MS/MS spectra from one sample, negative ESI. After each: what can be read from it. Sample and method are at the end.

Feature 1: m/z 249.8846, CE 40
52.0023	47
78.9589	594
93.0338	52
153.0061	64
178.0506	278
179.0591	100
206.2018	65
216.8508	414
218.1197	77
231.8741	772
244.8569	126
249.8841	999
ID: Likely inorganic or metal-containing ion. The spectrum may be mixed. Elutes at 903 s.

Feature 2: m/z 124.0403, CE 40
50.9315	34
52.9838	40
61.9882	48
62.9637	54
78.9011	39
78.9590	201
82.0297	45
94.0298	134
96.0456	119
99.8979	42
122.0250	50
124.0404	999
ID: Ion formula C6H6NO2-; adduct and structure open. Elutes at 900 s.

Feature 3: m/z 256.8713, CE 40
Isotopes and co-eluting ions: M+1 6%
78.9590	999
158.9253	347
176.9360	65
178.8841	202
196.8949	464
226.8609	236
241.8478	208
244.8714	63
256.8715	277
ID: Likely inorganic or metal-containing ion. Elutes at 889 s.

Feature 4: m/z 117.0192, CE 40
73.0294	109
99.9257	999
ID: Ion formula C4H5O4-; adduct and structure open. The spectrum may be mixed. Elutes at 904 s.

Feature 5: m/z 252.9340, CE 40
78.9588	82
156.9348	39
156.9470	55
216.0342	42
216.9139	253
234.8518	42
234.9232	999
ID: Likely inorganic or metal-containing ion. Elutes at 901 s.

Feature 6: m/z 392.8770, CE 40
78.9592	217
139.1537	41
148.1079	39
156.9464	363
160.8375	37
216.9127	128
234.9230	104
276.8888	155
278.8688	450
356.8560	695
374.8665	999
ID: Likely inorganic or metal-containing ion. Elutes at 900 s.

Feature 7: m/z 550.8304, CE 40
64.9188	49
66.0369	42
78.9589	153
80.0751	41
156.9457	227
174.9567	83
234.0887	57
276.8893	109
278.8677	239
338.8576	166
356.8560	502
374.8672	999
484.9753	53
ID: Likely inorganic or metal-containing ion. Elutes at 901 s.

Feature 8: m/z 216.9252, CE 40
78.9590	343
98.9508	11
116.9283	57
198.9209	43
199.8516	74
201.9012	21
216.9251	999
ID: Likely inorganic or metal-containing ion. Elutes at 903 s.

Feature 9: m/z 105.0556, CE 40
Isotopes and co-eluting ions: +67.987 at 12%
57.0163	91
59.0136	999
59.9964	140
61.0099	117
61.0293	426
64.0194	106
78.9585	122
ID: Tentatively Diethylene glycol, OCCOCCO or a related isomer (C4H10O3, [M-H]-). Elutes at 896 s.
Possible structures for C4H10O3 [M-H]- (probability): Diethylene glycol, OCCOCCO: 0.49; not listed: 0.51
Peak formulas, by exact mass: 61.0293: C2H5O2- (loss of C2H4O); 59.0136: C2H3O2- (loss of C2H6O)

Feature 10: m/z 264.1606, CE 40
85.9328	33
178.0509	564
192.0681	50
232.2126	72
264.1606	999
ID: C15H22NO3-; most likely C15H23NO3 as [M-H]-. No structure assigned. Elutes at 899 s.
Peak formulas, by exact mass: 264.1606: C15H22NO3- (precursor); 178.0509: C9H8NO3- (loss of C6H14)

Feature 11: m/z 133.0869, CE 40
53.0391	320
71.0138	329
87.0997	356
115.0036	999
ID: C6H13O3-; most likely C6H14O3 as [M-H]-. No structure assigned. Elutes at 902 s.

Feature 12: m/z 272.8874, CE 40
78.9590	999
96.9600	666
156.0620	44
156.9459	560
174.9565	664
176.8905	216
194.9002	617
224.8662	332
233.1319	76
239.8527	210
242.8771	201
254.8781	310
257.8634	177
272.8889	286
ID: Likely inorganic or metal-containing ion. Elutes at 891 s.

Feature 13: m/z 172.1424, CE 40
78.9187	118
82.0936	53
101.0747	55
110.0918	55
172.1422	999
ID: Ion formula C10H19O2-; adduct and structure open. The selected precursor is its M+1 isotope peak. Elutes at 903 s.

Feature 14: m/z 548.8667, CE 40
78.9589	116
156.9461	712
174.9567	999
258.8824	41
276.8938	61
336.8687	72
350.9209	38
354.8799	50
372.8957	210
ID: Likely inorganic or metal-containing ion. Elutes at 904 s.

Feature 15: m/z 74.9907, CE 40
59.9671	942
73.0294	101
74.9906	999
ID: C2H3OS-; most likely C2H4OS as [M-H]-. No structure assigned. The spectrum may be mixed. Elutes at 888 s.
Possible structures for C2H4OS [M-H]- (probability): Thioacetic acid, CC(=O)S: 0.43; not listed: 0.57

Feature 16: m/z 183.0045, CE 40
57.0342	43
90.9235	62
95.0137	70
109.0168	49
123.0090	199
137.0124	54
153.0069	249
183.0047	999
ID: C6H3N2O5-; most likely C6H4N2O5 as [M-H]-. No structure assigned. The spectrum may be mixed. Elutes at 889 s.

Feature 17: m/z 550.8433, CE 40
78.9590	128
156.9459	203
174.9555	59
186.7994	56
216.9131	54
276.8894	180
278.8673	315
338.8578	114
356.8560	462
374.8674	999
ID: Likely inorganic or metal-containing ion. The spectrum may be mixed. Elutes at 900 s.

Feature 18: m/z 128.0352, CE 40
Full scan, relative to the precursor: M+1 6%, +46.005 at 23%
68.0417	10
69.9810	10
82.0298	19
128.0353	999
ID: Ion formula C5H6NO3-; adduct and structure open. Elutes at 903 s.

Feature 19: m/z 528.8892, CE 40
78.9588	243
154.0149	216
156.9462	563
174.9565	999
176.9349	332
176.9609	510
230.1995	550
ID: Likely inorganic or metal-containing ion. Elutes at 899 s.

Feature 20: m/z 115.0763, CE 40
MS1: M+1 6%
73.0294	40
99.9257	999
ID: C6H11O2-; most likely C6H12O2 as [M-H]-. No structure assigned. Much of the strong signal is not assigned to this ion. Elutes at 904 s.

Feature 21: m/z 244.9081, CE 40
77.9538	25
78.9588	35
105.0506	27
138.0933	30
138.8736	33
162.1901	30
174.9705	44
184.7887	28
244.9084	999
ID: Tentative composition C8Cl3N2O-. Elutes at 889 s.

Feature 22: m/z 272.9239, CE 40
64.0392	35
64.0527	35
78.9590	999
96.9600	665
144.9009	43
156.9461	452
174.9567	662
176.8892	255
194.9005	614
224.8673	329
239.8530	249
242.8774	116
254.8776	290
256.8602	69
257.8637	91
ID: Likely inorganic or metal-containing ion. The spectrum may be mixed. Elutes at 899 s.

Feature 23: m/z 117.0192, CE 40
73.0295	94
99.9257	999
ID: Ion formula C4H5O4-; adduct and structure open. The spectrum may be mixed. Elutes at 892 s.

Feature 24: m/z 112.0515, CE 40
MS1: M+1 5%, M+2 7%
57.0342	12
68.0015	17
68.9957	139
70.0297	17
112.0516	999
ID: Ion formula C4H6N3O-; adduct and structure open. Elutes at 904 s.

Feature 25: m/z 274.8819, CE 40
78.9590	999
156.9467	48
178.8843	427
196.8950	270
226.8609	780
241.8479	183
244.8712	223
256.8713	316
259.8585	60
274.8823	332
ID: Likely inorganic or metal-containing ion. Elutes at 904 s.

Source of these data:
Acquired on: Thermo Q Exactive HF-X Orbitrap
Preparation in this study: Tissue (10 mg) extracted in 80% methanol with heavy-labelled internal standards; HILIC ZIC-pHILIC pH 9; Q Exactive HF-X, positive/negative polarity switching, full MS; pooled QC injected regularly.
This injection: run type: pooled QC; method: data-dependent MS/MS, negative mode; chromatography: HILIC; SeQuant ZIC- pHILIC (150 x 2.1mm,5um); material: Brain
Dataset: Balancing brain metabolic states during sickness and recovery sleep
